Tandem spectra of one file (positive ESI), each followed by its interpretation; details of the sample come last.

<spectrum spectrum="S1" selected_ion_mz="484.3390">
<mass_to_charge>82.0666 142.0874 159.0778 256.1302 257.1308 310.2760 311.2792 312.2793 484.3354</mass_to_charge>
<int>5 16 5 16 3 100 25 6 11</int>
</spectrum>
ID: Candidate ion formulas, none certain: C25H46N3O6+ (77% of fragment height). By mass alone: 142.0874 C7H12NO2+. It comes off at 4.4 min.

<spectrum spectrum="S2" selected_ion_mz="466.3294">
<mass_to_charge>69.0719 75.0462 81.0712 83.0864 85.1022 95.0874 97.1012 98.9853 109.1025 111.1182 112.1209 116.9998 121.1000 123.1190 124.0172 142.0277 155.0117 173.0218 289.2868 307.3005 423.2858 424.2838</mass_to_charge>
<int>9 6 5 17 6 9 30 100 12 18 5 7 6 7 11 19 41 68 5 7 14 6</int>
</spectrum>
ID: C23H49NO6P+; most likely C23H48NO6P as [M+H]+. No structure assigned. It comes off at 5.2 min.
Peak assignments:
- 81.0712 C6H9+
- 83.0864 C6H11+
- 85.1022 C6H13+
- 97.1012 C7H13+
- 98.9853 H4O4P+
- 109.1025 C8H13+
- 111.1182 C8H15+
- 124.0172 C2H7NO3P+
- 142.0277 C2H9NO4P+
- 155.0117 C3H8O5P+
- 173.0218 C3H10O6P+
- 307.3005 C21H39O+ loss of C2H10NO5P
- 424.2838 C20H43NO6P+ loss of C3H6

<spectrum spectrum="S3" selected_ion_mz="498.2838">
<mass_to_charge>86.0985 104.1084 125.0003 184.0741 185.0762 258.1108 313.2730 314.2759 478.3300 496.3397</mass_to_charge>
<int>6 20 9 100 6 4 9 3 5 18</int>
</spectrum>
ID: A weak lead: LPS 16:0, C22H44NO9P, [M+H]+. It comes off at 5.1 min.
Peak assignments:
- 104.1084 C5H14NO+
- 125.0003 C2H6O4P+
- 184.0741 C5H15NO4P+
- 258.1108 C8H21NO6P+

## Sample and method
Species: Escherichia coli
Instrument: impact HD
Extract: methanol-water (4:1)
Strain: BL21
Dataset: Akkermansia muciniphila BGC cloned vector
